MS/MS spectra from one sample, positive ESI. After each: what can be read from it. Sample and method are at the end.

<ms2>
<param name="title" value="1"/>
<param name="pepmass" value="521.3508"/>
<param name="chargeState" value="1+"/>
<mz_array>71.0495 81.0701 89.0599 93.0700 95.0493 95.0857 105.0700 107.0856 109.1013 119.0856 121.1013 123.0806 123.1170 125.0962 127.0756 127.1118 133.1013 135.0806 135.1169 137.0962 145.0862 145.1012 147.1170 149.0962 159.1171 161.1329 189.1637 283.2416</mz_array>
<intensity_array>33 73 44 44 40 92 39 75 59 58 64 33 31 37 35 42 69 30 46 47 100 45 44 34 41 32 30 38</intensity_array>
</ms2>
Tentative composition C30H49O7+. This ion alone may not settle the call. RT 2.4 min.
Peak assignments: 71.0495 = C4H7O+ | 81.0701 = C6H9+ | 93.0700 = C7H9+ | 95.0493 = C6H7O+ | 95.0857 = C7H11+ | 105.0700 = C8H9+ | 107.0856 = C8H11+ | 109.1013 = C8H13+ | 119.0856 = C9H11+ | 123.0806 = C8H11O+ | 123.1170 = C9H15+ | 125.0962 = C8H13O+ | 127.0756 = C7H11O2+ | 127.1118 = C8H15O+ | 133.1013 = C10H13+ | 135.0806 = C9H11O+ | 135.1169 = C10H15+ | 137.0962 = C9H13O+ | 145.0862 = C7H13O3+ | 145.1012 = C11H13+ | 147.1170 = C11H15+ | 149.0962 = C10H13O+ | 159.1171 = C12H15+ | 161.1329 = C12H17+ | 189.1637 = C14H21+ | 283.2416 = C21H31+

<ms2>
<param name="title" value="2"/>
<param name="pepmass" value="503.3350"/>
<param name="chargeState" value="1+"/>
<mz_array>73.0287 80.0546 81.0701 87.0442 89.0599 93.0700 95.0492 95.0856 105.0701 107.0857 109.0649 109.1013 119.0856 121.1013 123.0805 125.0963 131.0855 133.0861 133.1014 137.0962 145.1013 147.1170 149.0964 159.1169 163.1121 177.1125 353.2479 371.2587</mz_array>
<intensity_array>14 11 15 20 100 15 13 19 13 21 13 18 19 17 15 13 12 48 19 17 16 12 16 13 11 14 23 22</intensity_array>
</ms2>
Tentative composition C30H47O6+. RT 2.4 min.
Peak assignments: 73.0287 = C3H5O2+ | 81.0701 = C6H9+ | 87.0442 = C4H7O2+ | 93.0700 = C7H9+ | 95.0492 = C6H7O+ | 95.0856 = C7H11+ | 105.0701 = C8H9+ | 107.0857 = C8H11+ | 109.0649 = C7H9O+ | 109.1013 = C8H13+ | 119.0856 = C9H11+ | 123.0805 = C8H11O+ | 125.0963 = C8H13O+ | 131.0855 = C10H11+ | 133.1014 = C10H13+ | 137.0962 = C9H13O+ | 145.1013 = C11H13+ | 147.1170 = C11H15+ | 149.0964 = C10H13O+ | 159.1169 = C12H15+ | 163.1121 = C11H15O+ | 353.2479 = C24H33O2+ | 371.2587 = C24H35O3+

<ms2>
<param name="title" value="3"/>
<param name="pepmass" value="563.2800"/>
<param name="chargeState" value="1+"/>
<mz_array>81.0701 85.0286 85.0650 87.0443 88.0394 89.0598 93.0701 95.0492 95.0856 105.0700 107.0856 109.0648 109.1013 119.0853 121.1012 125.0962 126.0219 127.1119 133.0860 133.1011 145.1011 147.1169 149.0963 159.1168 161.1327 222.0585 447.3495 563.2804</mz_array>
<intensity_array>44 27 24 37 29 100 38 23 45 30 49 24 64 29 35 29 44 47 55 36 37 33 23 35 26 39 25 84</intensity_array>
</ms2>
Ranked ion formulas (unconfirmed): C25H43N2O12+, score 0.08. Small ions: 161.1327 C12H17+, 159.1168 C12H15+, 149.0963 C10H13O+, 147.1169 C11H15+, 145.1011 C11H13+, 133.1011 C10H13+, 119.0853 C9H11+, 109.1013 C8H13+, 107.0856 C8H11+, 105.0700 C8H9+, 95.0856 C7H11+, 93.0701 C7H9+, 89.0598 C4H9O2+, 88.0394 C3H6NO2+, 87.0443 C4H7O2+, 85.0286 C4H5O2+, 81.0701 C6H9+. Often a marker: 89.0598 (polyethylene glycol unit); isomers are possible. RT 2.4 min.

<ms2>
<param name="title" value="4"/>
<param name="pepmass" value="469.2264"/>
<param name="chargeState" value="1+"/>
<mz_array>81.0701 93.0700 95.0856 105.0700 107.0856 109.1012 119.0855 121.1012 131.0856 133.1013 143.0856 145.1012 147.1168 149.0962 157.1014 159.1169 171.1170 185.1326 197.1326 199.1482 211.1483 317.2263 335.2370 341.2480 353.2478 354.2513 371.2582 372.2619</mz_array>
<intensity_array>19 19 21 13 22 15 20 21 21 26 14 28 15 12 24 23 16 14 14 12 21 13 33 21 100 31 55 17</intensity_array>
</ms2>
Tentative composition C24H37O7S+. RT 2.4 min.
Candidates for C24H38O8S [M+H-H2O]+, with the chance of each: 0.48 CC(CCC(=O)O)C1CCC2C3C(OS(=O)(=O)O)CC4CC(=O)CCC4(C)C3CC(O)C12C | 0.52 not listed
Peak assignments: 81.0701 = C6H9+ | 93.0700 = C7H9+ | 95.0856 = C7H11+ | 105.0700 = C8H9+ | 107.0856 = C8H11+ | 109.1012 = C8H13+ | 119.0855 = C9H11+ | 131.0856 = C10H11+ | 133.1013 = C10H13+ | 143.0856 = C11H11+ | 145.1012 = C11H13+ | 147.1168 = C11H15+ | 149.0962 = C10H13O+ | 157.1014 = C12H13+ | 159.1169 = C12H15+ | 171.1170 = C13H15+ | 185.1326 = C14H17+ | 197.1326 = C15H17+ | 199.1482 = C15H19+ | 211.1483 = C16H19+ | 341.2480 = C23H33O2+ | 371.2582 = C24H35O3+

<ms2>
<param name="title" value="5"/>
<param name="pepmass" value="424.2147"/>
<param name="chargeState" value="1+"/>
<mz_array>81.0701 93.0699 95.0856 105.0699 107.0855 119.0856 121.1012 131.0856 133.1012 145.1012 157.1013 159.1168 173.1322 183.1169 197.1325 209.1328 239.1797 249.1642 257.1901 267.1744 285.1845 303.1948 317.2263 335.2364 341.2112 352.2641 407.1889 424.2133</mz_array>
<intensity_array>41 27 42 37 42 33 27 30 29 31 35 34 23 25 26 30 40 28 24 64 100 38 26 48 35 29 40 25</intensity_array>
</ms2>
Tentative composition C22H34NO5S+. A better scan would help confirm this. RT 2.5 min.
Peak assignments: 81.0701 = C6H9+ | 93.0699 = C7H9+ | 95.0856 = C7H11+ | 105.0699 = C8H9+ | 107.0855 = C8H11+ | 119.0856 = C9H11+ | 131.0856 = C10H11+ | 133.1012 = C10H13+ | 145.1012 = C11H13+ | 157.1013 = C12H13+ | 159.1168 = C12H15+ | 173.1322 = C13H17+ | 183.1169 = C14H15+ | 197.1325 = C15H17+ | 209.1328 = C16H17+ | 239.1797 = C18H23+ | 249.1642 = C19H21+ | 257.1901 = C18H25O+ | 267.1744 = C19H23O+ | 285.1845 = C19H25O2+ | 303.1948 = C19H27O3+ | 341.2112 = C22H29O3+ | 407.1889 = C22H31O5S+ | 424.2133 = precursor

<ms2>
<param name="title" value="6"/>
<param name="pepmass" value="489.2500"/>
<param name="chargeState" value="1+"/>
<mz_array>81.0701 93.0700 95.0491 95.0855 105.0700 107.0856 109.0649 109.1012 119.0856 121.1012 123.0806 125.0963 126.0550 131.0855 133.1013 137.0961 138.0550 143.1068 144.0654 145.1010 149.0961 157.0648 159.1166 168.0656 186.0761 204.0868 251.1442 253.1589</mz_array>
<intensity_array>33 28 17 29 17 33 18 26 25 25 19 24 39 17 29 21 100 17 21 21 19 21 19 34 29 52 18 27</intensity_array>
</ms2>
Small ions: 159.1166 C12H15+, 145.1010 C11H13+, 144.0654 C6H10NO3+, 133.1013 C10H13+, 131.0855 C10H11+, 119.0856 C9H11+, 109.1012 C8H13+, 107.0856 C8H11+, 105.0700 C8H9+, 95.0855 C7H11+, 93.0700 C7H9+, 81.0701 C6H9+. RT 2.5 min.

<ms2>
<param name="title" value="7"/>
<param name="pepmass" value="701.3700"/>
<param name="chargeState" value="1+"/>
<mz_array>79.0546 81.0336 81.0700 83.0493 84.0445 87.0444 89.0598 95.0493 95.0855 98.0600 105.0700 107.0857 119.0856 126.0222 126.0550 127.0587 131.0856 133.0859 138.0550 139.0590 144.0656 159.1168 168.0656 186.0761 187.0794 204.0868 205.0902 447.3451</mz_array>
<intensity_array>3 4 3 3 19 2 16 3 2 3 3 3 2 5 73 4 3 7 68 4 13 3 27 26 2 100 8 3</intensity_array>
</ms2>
Tentative composition C34H57N2O11S+. Class: Steroids and steroid derivatives. RT 2.5 min.
Peak assignments: 81.0336 = C5H5O+ | 84.0445 = C4H6NO+ | 89.0598 = C4H9O2+ | 126.0222 = C2H8NO3S+ | 126.0550 = C6H8NO2+ | 133.0859 = C6H13O3+ | 138.0550 = C7H8NO2+ | 144.0656 = C6H10NO3+ | 168.0656 = C8H10NO3+ | 186.0761 = C8H12NO4+ | 204.0868 = C8H14NO5+

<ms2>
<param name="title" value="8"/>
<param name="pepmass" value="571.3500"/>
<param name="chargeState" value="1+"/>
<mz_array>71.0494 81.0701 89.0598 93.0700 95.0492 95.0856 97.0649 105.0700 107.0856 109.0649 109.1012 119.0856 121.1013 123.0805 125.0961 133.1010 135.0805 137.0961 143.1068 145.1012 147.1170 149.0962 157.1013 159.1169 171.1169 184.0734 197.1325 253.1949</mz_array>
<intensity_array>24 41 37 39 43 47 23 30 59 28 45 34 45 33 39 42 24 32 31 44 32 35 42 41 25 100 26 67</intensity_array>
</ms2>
Small ions: 171.1169 C13H15+, 159.1169 C12H15+, 157.1013 C12H13+, 147.1170 C11H15+, 145.1012 C11H13+, 133.1010 C10H13+, 119.0856 C9H11+, 109.1012 C8H13+, 107.0856 C8H11+, 105.0700 C8H9+, 95.0856 C7H11+, 93.0700 C7H9+, 89.0598 C4H9O2+, 81.0701 C6H9+, 71.0494 C4H7O+. Often a marker: 89.0598 (polyethylene glycol unit); isomers are possible. RT 2.5 min.

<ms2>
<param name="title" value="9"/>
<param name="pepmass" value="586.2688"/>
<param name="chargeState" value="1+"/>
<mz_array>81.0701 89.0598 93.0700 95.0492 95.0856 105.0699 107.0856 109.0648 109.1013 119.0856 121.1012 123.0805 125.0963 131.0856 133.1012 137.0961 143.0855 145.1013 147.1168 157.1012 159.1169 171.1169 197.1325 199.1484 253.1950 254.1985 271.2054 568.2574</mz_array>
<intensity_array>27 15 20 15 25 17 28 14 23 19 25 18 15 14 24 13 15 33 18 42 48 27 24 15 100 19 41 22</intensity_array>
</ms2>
Ranked ion formulas (unconfirmed): C28H44NO10S+, score 0.11; C37H36N3O4+, score 0.10. Losses from the precursor: H2O to 568.2574. Small ions: 171.1169 C13H15+, 159.1169 C12H15+, 157.1012 C12H13+, 147.1168 C11H15+, 145.1013 C11H13+, 143.0855 C11H11+, 133.1012 C10H13+, 131.0856 C10H11+, 119.0856 C9H11+, 109.1013 C8H13+, 107.0856 C8H11+, 105.0699 C8H9+, 95.0856 C7H11+, 93.0700 C7H9+, 89.0598 C4H9O2+, 81.0701 C6H9+. RT 2.5 min.

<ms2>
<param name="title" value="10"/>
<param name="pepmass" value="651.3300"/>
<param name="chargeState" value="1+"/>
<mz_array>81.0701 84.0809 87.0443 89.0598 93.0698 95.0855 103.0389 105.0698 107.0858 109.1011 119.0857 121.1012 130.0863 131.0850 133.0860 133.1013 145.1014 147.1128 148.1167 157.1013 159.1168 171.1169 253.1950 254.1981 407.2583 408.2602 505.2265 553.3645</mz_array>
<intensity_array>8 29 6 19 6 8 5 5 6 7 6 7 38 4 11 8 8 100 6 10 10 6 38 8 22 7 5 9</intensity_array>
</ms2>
Small ions: 171.1169 C13H15+, 159.1168 C12H15+, 157.1013 C12H13+, 147.1128 C6H15N2O2+, 145.1014 C11H13+, 133.1013 C10H13+, 119.0857 C9H11+, 109.1011 C8H13+, 107.0858 C8H11+, 105.0698 C8H9+, 95.0855 C7H11+, 93.0698 C7H9+, 89.0598 C4H9O2+, 87.0443 C4H7O2+, 84.0809 C5H10N+, 81.0701 C6H9+. Often a marker: 89.0598 (polyethylene glycol unit), 84.0809 (lysine or pipecolate immonium); isomers are possible. RT 2.5 min.

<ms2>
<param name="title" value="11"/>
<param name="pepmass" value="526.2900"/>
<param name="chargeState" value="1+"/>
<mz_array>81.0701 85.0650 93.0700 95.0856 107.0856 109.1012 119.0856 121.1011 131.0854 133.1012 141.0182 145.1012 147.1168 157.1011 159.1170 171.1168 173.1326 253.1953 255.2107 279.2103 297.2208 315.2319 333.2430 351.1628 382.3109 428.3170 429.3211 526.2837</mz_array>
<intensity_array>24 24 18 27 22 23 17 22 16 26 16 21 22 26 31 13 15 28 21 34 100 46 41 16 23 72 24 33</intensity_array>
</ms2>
Ranked ion formulas (unconfirmed): C27H45NO7P+, score 0.16. Small ions: 173.1326 C13H17+, 171.1168 C13H15+, 159.1170 C12H15+, 157.1011 C12H13+, 147.1168 C11H15+, 145.1012 C11H13+, 133.1012 C10H13+, 131.0854 C10H11+, 119.0856 C9H11+, 109.1012 C8H13+, 107.0856 C8H11+, 95.0856 C7H11+, 93.0700 C7H9+, 81.0701 C6H9+. RT 2.6 min.

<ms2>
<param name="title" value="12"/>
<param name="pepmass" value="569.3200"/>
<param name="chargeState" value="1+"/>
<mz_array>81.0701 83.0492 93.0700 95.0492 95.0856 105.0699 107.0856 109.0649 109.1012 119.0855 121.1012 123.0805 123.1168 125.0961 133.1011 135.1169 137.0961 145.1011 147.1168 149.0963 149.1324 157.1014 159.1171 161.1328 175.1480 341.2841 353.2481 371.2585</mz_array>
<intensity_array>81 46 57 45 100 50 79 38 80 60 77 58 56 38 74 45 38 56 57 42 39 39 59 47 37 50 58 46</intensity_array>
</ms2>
Small ions: 161.1328 C12H17+, 159.1171 C12H15+, 157.1014 C12H13+, 149.1324 C11H17+, 147.1168 C11H15+, 145.1011 C11H13+, 135.1169 C10H15+, 133.1011 C10H13+, 123.1168 C9H15+, 119.0855 C9H11+, 109.1012 C8H13+, 107.0856 C8H11+, 105.0699 C8H9+, 95.0856 C7H11+, 93.0700 C7H9+, 81.0701 C6H9+. RT 2.6 min.

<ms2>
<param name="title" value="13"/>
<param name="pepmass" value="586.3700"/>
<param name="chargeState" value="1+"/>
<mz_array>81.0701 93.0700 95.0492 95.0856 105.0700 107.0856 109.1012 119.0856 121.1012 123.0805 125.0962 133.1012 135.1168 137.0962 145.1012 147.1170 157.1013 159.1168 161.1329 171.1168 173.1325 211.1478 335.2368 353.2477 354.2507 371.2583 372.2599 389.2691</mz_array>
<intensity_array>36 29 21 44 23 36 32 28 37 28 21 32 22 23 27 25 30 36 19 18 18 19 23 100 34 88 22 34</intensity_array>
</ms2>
Small ions: 173.1325 C13H17+, 171.1168 C13H15+, 161.1329 C12H17+, 159.1168 C12H15+, 157.1013 C12H13+, 147.1170 C11H15+, 145.1012 C11H13+, 135.1168 C10H15+, 133.1012 C10H13+, 119.0856 C9H11+, 109.1012 C8H13+, 107.0856 C8H11+, 105.0700 C8H9+, 95.0856 C7H11+, 93.0700 C7H9+, 81.0701 C6H9+. RT 2.6 min.

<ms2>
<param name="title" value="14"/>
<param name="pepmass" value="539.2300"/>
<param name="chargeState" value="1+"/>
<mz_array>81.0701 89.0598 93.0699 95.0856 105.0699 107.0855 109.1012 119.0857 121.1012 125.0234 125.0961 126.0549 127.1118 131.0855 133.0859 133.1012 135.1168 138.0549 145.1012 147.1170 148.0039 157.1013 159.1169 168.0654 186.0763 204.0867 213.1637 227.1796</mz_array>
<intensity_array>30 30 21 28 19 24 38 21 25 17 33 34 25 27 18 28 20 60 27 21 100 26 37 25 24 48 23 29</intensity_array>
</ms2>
Small ions: 159.1169 C12H15+, 157.1013 C12H13+, 147.1170 C11H15+, 145.1012 C11H13+, 135.1168 C10H15+, 133.1012 C10H13+, 131.0855 C10H11+, 119.0857 C9H11+, 109.1012 C8H13+, 107.0855 C8H11+, 105.0699 C8H9+, 95.0856 C7H11+, 93.0699 C7H9+, 89.0598 C4H9O2+, 81.0701 C6H9+. Often a marker: 89.0598 (polyethylene glycol unit); isomers are possible. RT 2.6 min.

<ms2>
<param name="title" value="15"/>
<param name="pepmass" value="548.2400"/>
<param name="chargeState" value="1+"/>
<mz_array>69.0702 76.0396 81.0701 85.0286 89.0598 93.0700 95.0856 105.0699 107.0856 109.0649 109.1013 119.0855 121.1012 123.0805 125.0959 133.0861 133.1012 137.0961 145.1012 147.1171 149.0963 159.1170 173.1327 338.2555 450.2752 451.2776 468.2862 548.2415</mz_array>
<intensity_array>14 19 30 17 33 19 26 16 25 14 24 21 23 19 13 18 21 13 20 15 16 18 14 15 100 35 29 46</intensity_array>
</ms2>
Small ions: 173.1327 C13H17+, 159.1170 C12H15+, 147.1171 C11H15+, 145.1012 C11H13+, 133.1012 C10H13+, 119.0855 C9H11+, 109.1013 C8H13+, 107.0856 C8H11+, 105.0699 C8H9+, 95.0856 C7H11+, 93.0700 C7H9+, 89.0598 C4H9O2+, 85.0286 C4H5O2+, 81.0701 C6H9+, 76.0396 C2H6NO2+, 69.0702 C5H9+. Often a marker: 89.0598 (polyethylene glycol unit); isomers are possible. RT 2.7 min.

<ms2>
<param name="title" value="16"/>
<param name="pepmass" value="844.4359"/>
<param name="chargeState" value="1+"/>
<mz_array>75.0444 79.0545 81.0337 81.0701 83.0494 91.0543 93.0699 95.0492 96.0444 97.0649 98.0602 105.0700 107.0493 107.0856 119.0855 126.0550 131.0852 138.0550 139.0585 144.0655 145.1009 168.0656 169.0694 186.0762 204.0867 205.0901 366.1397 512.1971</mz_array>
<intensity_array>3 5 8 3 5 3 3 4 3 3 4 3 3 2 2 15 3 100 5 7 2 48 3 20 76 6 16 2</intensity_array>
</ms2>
Small ions: 144.0655 C6H10NO3+, 81.0337 C5H5O+, 79.0545 C6H7+. RT 2.7 min.

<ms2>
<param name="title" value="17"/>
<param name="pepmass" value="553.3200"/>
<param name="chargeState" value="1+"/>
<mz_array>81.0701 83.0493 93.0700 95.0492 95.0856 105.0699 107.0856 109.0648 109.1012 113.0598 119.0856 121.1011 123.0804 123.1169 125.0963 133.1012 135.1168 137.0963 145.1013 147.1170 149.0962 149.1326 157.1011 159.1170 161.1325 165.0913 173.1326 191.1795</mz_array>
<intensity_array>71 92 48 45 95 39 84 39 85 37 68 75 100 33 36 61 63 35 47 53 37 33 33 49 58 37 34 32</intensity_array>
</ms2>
Ranked ion formulas (unconfirmed): C26H49O12+, score 0.65; C30H49O7S+, score 0.18. If right, neutral C26H48O12, [M+H]+. Under C26H49O12+: fragments: 191.1795 C14H23+, 173.1326 C13H17+, 165.0913 C10H13O2+, 161.1325 C12H17+, 159.1170 C12H15+, 157.1011 C12H13+, 149.1326 C11H17+, 149.0962 C10H13O+, 147.1170 C11H15+, 145.1013 C11H13+, 137.0963 C9H13O+, 135.1168 C10H15+, 133.1012 C10H13+, 125.0963 C8H13O+, 123.1169 C9H15+, 123.0804 C8H11O+, 119.0856 C9H11+, 113.0598 C6H9O2+, 109.1012 C8H13+, 109.0648 C7H9O+, 107.0856 C8H11+, 105.0699 C8H9+, 95.0856 C7H11+, 95.0492 C6H7O+, 93.0700 C7H9+, 83.0493 C5H7O+, 81.0701 C6H9+. RT 2.8 min.

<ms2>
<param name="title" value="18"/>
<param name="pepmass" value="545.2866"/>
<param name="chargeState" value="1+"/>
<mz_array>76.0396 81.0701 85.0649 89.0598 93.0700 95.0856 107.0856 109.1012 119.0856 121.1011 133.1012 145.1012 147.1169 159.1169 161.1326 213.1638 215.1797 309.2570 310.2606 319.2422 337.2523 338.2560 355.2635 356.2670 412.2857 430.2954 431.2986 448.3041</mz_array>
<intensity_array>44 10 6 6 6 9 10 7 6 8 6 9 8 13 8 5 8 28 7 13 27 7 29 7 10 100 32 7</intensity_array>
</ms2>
Ion C26H45N2O8S+, likely [M+NH4]+ of C26H41NO8S; structure open. Class: Steroids and steroid derivatives. RT 2.8 min.
Peak assignments: 76.0396 = C2H6NO2+ | 81.0701 = C6H9+ | 85.0649 = C5H9O+ | 89.0598 = C4H9O2+ | 93.0700 = C7H9+ | 95.0856 = C7H11+ | 107.0856 = C8H11+ | 109.1012 = C8H13+ | 119.0856 = C9H11+ | 133.1012 = C10H13+ | 145.1012 = C11H13+ | 147.1169 = C11H15+ | 159.1169 = C12H15+ | 161.1326 = C12H17+ | 213.1638 = C16H21+ | 215.1797 = C16H23+ | 309.2570 = C23H33+ | 355.2635 = C24H35O2+ | 412.2857 = C23H42NO3S+ | 448.3041 = C26H42NO5+

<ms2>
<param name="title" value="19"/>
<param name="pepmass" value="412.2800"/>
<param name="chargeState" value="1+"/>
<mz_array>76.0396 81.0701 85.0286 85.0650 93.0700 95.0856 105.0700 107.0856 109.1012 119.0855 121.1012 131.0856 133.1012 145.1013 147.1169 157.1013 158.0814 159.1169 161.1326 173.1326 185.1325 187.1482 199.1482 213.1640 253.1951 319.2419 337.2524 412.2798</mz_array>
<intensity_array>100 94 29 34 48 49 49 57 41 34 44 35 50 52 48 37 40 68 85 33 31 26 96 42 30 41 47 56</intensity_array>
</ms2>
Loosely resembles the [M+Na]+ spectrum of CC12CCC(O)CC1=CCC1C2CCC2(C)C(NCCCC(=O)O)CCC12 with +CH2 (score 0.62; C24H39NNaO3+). Ranked ion formulas (unconfirmed): C21H38N3O5+, score 0.34. Small ions: 173.1326 C13H17+, 161.1326 C12H17+, 159.1169 C12H15+, 157.1013 C12H13+, 147.1169 C11H15+, 145.1013 C11H13+, 133.1012 C10H13+, 131.0856 C10H11+, 119.0855 C9H11+, 109.1012 C8H13+, 107.0856 C8H11+, 105.0700 C8H9+, 95.0856 C7H11+, 93.0700 C7H9+, 85.0286 C4H5O2+, 81.0701 C6H9+, 76.0396 C2H6NO2+. RT 2.8 min.

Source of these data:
Organism or sample type: Homo sapiens
MS platform: Q Exactive
Study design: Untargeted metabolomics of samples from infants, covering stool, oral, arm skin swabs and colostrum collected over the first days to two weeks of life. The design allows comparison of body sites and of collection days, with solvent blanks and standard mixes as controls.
Material: feces
Method: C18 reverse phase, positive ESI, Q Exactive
Extract: ethanol-water (9:1)
